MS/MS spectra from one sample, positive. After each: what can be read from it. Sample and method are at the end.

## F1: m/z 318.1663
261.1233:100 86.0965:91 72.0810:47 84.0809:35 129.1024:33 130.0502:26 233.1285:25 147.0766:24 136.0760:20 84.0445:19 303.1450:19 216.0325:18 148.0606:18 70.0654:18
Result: Likely formula C13H23N3O6 ([M+H]+, ion C13H24N3O6+). Elutes at 0.4 min.
Annotated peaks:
70.0654: C4H8N+
72.0810: C4H10N+
84.0445: C4H6NO+
84.0809: C5H10N+
86.0965: C5H12N+
129.1024: C6H13N2O+
130.0502: C5H8NO3+
136.0760: C8H10NO+
147.0766: C5H11N2O3+
148.0606: C5H10NO4+

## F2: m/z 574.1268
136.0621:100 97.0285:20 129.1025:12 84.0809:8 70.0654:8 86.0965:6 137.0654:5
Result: Likely formula C19H24N7O12P ([M+H]+, ion C19H25N7O12P+). Elutes at 0.4 min.
Structure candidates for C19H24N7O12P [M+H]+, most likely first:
Nc1ncnc2c1ncn2C1OC(CO)C(OP(=O)(O)OCC2OC(n3ccc(=O)[nH]c3=O)C(O)C2O)C1O, p=25%
Uridylyladenosine, Nc1ncnc2c1ncn2C1OC(COP(=O)(O)OC2C(CO)OC(n3ccc(=O)[nH]c3=O)C2O)C(O)C1O, p=17%
none of these, p=58%
Annotated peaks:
70.0654: C4H8N+
84.0809: C5H10N+
86.0965: C5H12N+
97.0285: C5H5O2+
129.1025: C6H13N2O+
136.0621: C5H6N5+

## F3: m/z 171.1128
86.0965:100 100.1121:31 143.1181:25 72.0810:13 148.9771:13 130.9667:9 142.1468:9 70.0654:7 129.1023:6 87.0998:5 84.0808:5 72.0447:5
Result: Likely formula C8H14N2O2 ([M+H]+, ion C8H15N2O2+). Elutes at 0.6 min.
Structure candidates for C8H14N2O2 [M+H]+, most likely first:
2-methyl-5-propan-2-yl-2,5-dihydropyrazine-3,6-diol, CC1N=C(O)C(C(C)C)N=C1O, p=16%
none of these, p=84%
Annotated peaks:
70.0654: C4H8N+
72.0447: C3H6NO+ (C5H9NO lost)
72.0810: C4H10N+ (C4H5NO2 lost)
84.0808: C5H10N+ (C3H5NO2 lost)
86.0965: C5H12N+ (C3H3NO2 lost)
100.1121: C6H14N+ (C2HNO2 lost)
129.1023: C6H13N2O+ (C2H2O lost)
143.1181: C7H15N2O+ (CO lost)

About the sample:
Sample origin: Prevotella disiens
Instrument: Q Exactive
Preparation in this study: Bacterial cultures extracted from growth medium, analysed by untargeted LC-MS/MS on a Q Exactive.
This injection: strain: G000613345 | Prevotella disiens A022; treatment: bile acids added; material: bacterial culture; time: 72 h
Project: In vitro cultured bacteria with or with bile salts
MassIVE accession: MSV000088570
